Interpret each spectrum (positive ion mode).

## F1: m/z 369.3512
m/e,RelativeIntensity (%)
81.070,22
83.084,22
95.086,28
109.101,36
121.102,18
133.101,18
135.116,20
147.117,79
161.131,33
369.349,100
Tentatively 5-beta-cholestan-3-beta,6-beta-diol, CC(C)CCCC(C)C1CCC2C3CC(O)C4CC(O)CCC4(C)C3CCC12C or a related isomer (C27H48O2, [M+H-2H2O]+). Likely class: Steroids and steroid derivatives.
Assigned peaks: 81.070: C6H9+ | 95.086: C7H11+ | 109.101: C8H13+ | 121.102: C9H13+ | 133.101: C10H13+ | 135.116: C10H15+ | 147.117: C11H15+ | 161.131: C12H17+ | 369.349: C27H45+ (precursor)

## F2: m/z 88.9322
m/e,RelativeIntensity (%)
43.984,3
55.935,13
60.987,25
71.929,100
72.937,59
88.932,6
Reads as inorganic or metal-containing ion.

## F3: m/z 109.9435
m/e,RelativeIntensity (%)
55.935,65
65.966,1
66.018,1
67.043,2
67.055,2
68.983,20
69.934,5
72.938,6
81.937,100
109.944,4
Reads as inorganic or metal-containing ion.

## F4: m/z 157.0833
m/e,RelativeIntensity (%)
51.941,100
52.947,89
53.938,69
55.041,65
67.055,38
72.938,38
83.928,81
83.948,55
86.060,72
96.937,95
By mass alone: 86.060 C4H8NO+. Formula: undetermined. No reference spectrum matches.

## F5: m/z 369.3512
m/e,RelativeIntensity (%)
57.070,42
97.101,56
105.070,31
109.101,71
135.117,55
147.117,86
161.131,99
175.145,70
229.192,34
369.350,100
The ion is C27H45+. Likely class: Steroids and steroid derivatives.
Assigned peaks: 57.070: C4H9+ | 97.101: C7H13+ | 105.070: C8H9+ | 109.101: C8H13+ | 135.117: C10H15+ | 147.117: C11H15+ | 369.350: C27H45+ (precursor)

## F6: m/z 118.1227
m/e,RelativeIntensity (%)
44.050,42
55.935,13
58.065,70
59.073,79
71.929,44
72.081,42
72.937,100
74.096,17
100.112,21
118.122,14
The ion is C6H16NO+. Likely class: Organonitrogen compounds.
Assigned peaks: 44.050: C2H6N+ loss of C4H10O | 58.065: C3H8N+ loss of C3H8O | 72.081: C4H10N+ loss of C2H6O | 74.096: C4H12N+ loss of C2H4O | 100.112: C6H14N+ loss of H2O | 118.122: C6H16NO+ (precursor)

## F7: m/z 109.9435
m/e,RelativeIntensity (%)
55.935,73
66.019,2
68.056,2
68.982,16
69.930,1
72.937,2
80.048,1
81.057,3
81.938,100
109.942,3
Reads as inorganic or metal-containing ion.

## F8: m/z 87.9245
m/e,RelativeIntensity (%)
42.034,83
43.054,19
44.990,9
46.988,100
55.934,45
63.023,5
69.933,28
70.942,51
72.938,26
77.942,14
Reads as inorganic or metal-containing ion.

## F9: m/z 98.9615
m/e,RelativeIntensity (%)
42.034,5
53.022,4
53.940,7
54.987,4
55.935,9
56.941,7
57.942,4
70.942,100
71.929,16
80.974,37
Reads as inorganic or metal-containing ion.

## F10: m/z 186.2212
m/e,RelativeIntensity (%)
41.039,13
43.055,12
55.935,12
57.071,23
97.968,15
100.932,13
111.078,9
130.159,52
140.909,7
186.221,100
Best ion formula, uncertain: C12H28N+. The call may need more than this one scan.
Assigned peaks: 41.039: C3H5+ | 43.055: C3H7+ | 57.071: C4H9+ | 130.159: C8H20N+ loss of C4H8 | 186.221: C12H28N+ (precursor)

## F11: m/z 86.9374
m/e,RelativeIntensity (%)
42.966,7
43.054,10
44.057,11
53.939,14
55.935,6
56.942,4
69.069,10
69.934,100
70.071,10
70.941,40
Formula: undetermined. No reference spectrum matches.

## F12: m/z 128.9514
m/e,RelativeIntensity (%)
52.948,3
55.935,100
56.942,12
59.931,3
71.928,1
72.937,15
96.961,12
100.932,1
Reads as inorganic or metal-containing ion.

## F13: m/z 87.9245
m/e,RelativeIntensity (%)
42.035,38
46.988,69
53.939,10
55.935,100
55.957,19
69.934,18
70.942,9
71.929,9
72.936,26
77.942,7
Reads as inorganic or metal-containing ion.

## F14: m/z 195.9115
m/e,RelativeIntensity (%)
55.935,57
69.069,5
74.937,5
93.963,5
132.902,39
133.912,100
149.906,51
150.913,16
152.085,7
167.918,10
Reads as inorganic or metal-containing ion.

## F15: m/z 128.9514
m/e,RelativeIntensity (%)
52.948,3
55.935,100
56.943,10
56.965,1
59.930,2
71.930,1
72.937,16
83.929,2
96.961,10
Reads as inorganic or metal-containing ion.

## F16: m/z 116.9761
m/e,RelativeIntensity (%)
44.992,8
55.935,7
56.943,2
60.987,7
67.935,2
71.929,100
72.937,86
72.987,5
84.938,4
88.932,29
Reads as inorganic or metal-containing ion.

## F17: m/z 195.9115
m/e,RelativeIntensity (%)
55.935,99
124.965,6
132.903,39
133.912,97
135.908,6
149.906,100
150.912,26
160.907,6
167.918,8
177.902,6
Reads as inorganic or metal-containing ion.

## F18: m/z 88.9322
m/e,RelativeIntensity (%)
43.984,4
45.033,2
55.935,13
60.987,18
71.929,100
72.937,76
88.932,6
Reads as inorganic or metal-containing ion.

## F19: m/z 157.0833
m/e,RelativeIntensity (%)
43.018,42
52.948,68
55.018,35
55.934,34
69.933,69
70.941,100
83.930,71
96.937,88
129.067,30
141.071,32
Formula: undetermined. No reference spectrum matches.

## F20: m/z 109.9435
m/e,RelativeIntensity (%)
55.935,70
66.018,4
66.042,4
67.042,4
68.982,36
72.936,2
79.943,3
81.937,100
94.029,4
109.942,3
Reads as inorganic or metal-containing ion.

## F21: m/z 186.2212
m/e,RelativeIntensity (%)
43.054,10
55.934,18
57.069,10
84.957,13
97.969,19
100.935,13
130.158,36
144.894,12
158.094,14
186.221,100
The ion is C12H28N+.

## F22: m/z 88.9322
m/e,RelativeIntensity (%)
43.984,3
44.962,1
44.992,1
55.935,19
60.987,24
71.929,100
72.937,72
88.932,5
Reads as inorganic or metal-containing ion.

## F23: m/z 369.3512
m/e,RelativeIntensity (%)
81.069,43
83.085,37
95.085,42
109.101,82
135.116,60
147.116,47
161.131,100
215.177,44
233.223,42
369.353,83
The ion is C27H45+. Likely class: Steroids and steroid derivatives.
Ranked candidates: Cholesterol, CC(C)CCCC(C)C1CCC2C3CC=C4CC(O)CCC4(C)C3CCC12C as [M+H-H2O]+: 0.26 | CC(C)CCCC(C)C1CCC2C3C(O)CC4=CCCCC4(C)C3CCC12C as [M+H-H2O]+: 0.08 | CC(C)CCCC(C)C1CCC2C3CC(O)C4=CCCCC4(C)C3CCC12C as [M+H-H2O]+: 0.05 | Allocholesterol, CC(C)CCCC(C)C1CCC2C3CCC4=CC(O)CCC4(C)C3CCC12C as [M+H-H2O]+: 0.05 | CC(C)CCCC(C)C1CCC2C3C(CCC12C)C1(C)CCC=CC12CC32 as [M+H]+: 0.03 | not listed: 0.53
Assigned peaks: 81.069: C6H9+ | 83.085: C6H11+ | 95.085: C7H11+ | 109.101: C8H13+ | 135.116: C10H15+ | 147.116: C11H15+ | 369.353: C27H45+ (precursor)

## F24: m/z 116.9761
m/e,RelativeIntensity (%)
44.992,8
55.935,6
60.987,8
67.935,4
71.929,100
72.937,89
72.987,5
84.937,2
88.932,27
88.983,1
Reads as inorganic or metal-containing ion.

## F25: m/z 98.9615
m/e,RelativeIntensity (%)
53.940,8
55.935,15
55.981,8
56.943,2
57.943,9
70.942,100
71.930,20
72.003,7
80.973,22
Reads as inorganic or metal-containing ion.

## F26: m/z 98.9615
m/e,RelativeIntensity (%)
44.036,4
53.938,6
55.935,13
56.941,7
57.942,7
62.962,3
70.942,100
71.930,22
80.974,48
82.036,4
Reads as inorganic or metal-containing ion.

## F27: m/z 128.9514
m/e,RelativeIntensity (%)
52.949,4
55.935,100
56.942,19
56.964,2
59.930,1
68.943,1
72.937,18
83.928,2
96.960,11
Reads as inorganic or metal-containing ion.

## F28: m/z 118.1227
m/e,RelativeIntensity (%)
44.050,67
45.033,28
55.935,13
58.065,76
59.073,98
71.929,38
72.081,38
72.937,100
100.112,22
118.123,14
The ion is C6H16NO+.
Assigned peaks: 44.050: C2H6N+ loss of C4H10O | 45.033: C2H5O+ loss of C4H11N | 58.065: C3H8N+ loss of C3H8O | 72.081: C4H10N+ loss of C2H6O | 100.112: C6H14N+ loss of H2O | 118.123: C6H16NO+ (precursor)

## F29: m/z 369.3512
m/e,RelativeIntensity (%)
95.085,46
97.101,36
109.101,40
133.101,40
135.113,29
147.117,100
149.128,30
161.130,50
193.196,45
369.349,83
The ion is C27H45+.

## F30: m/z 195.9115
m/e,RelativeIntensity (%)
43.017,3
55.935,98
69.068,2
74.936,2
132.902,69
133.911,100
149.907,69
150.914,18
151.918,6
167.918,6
Reads as inorganic or metal-containing ion.

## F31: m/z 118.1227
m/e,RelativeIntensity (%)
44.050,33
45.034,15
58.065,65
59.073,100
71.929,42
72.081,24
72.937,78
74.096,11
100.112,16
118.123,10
Likely N,N-Diethylethanolamine, CCN(CC)CCO (C6H15NO, [M+H]+). Likely class: Organonitrogen compounds.
Ranked candidates for C6H15NO [M+H]+: N,N-Diethylethanolamine, CCN(CC)CCO: 0.84 | not listed: 0.16
Assigned peaks: 44.050: C2H6N+ loss of C4H10O | 45.034: C2H5O+ loss of C4H11N | 58.065: C3H8N+ loss of C3H8O | 72.081: C4H10N+ loss of C2H6O | 74.096: C4H12N+ loss of C2H4O | 100.112: C6H14N+ loss of H2O | 118.123: C6H16NO+ (precursor)

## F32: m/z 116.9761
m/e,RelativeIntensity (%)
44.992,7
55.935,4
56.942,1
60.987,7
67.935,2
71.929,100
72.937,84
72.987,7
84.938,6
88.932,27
Reads as inorganic or metal-containing ion.

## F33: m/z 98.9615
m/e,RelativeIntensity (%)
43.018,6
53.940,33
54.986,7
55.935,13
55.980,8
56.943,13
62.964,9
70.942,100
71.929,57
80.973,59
Reads as inorganic or metal-containing ion.

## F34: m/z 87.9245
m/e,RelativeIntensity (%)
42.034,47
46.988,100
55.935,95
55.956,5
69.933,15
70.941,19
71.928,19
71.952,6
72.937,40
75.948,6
Reads as inorganic or metal-containing ion.

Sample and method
Sample origin: Homo sapiens
Mass spectrometer: 6545 Q-TOF LC/MS
Study: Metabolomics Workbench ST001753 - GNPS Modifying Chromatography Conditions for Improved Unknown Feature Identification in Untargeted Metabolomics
